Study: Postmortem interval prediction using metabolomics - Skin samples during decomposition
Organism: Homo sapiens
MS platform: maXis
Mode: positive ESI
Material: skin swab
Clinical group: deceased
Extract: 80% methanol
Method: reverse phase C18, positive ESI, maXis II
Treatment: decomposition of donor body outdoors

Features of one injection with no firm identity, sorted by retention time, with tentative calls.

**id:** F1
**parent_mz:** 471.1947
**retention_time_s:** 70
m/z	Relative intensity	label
225.119	18.6
233.024	37.5
233.076	48.9	C11H14NaO4+
242.068	12.9
249.073	19.3
259.087	12.9
261.108	100.0	C13H18NaO4+
262.108	41.4
285.068	18.6
310.115	12.5
315.057	12.9
337.059	28.2
337.077	36.8
337.114	23.2
338.107	23.6
339.173	14.3
457.228	15.0
469.190	15.7
//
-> Ion C24H32NaO8+, likely [M+Na]+ of C24H32O8; structure open. A better scan would help confirm this.

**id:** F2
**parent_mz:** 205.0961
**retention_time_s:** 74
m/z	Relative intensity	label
105.027	4.1
146.032	5.9
146.063	3.7
159.074	2.1
160.083	2.8
187.112	3.3
188.019	5.1
188.072	100.0	C11H10NO2+ loss of NH3
189.082	11.3
190.063	3.5
205.098	23.0	C11H13N2O2+ precursor
//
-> Ion C11H13N2O2+, likely [M+H]+ of C11H12N2O2; structure open. A better scan would help confirm this.
Candidates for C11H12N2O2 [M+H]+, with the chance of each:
Tryptophan, NC(Cc1c[nH]c2ccccc12)C(=O)O (37%)
2-(1H-indol-3-ylmethylamino)acetic acid, O=C(O)CNCc1c[nH]c2ccccc12 (18%)
none of these (45%)

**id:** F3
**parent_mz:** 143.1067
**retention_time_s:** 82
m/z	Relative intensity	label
97.102	13.3	C7H13+ loss of CH2O2
107.085	16.0	C8H11+ loss of 2 H2O
125.079	9.3
143.107	100.0	C8H15O2+ precursor
//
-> Ion C8H15O2+, likely [M+H]+ of C8H14O2; structure open.
Candidates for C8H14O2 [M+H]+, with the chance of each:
CCCC1CCCC(=O)O1 (38%)
1,4-dimethyl-2-oxabicyclo[2.2.1]heptan-3-ol, CC12CCC(C)(C1)C(O)O2 (7%)
4,4-dimethyloxepan-2-one, CC1(C)CCCOC(=O)C1 (7%)
3-propyloxan-2-one, CCCC1CCCOC1=O (5%)
none of these (43%)
